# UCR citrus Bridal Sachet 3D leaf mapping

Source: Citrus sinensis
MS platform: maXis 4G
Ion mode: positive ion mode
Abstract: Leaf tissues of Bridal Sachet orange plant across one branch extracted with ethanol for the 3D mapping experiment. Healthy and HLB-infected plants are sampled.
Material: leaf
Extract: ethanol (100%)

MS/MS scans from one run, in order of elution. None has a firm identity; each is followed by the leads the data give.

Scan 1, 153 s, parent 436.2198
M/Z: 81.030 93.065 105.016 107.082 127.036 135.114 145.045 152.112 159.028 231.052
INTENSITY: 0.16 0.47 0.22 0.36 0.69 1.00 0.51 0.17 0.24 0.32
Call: Ion formula probably C19H34NO10+. Some main peaks are unassigned, so the spectrum may be mixed.

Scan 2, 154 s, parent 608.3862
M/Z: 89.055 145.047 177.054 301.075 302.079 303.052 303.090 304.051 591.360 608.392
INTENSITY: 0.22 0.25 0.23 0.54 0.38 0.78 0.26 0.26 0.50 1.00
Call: Neutral losses: NH3 to 591.360. Formula candidates: C32H54N3O8+, score 0.14.

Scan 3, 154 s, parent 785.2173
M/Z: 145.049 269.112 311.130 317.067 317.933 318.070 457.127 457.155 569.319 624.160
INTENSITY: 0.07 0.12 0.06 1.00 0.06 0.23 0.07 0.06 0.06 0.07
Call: Likely formula C34H40O21 ([M+H]+, ion C34H41O21+). This scan alone may not settle the call.

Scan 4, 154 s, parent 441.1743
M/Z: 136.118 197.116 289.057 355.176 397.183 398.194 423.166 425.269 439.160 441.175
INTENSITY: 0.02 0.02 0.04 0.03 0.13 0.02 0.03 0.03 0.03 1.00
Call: Neutral losses: H2O to 423.166, CO2 to 397.183, C3H2O3 to 355.176. Ion formula probably C19H30NaO10+. This scan alone may not settle the call.

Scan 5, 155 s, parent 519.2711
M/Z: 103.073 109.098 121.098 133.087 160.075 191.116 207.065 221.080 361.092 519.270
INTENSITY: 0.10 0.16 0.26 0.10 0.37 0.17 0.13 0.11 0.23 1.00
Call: Likely formula C27H38N2O8 ([M+H]+, ion C27H39N2O8+). This scan alone may not settle the call.

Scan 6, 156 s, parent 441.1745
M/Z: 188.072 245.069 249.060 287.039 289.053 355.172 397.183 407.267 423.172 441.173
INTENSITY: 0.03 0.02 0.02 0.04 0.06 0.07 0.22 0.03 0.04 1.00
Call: Neutral losses: CO2 to 397.183, C3H2O3 to 355.172. Ion formula probably C19H30NaO10+. This scan alone may not settle the call.

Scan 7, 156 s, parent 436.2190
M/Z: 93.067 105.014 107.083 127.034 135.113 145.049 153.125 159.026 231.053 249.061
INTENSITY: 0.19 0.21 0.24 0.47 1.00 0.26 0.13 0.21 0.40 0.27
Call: The ion is C19H34NO10+. This scan alone may not settle the call. Some main peaks are unassigned, so the spectrum may be mixed.

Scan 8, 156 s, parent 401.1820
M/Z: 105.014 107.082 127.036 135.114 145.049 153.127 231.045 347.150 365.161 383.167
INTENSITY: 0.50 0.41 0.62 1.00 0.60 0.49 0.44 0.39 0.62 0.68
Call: Neutral losses: 2 H2O to 365.161, 3 H2O to 347.150. The ion is C19H29O9+. This scan alone may not settle the call.
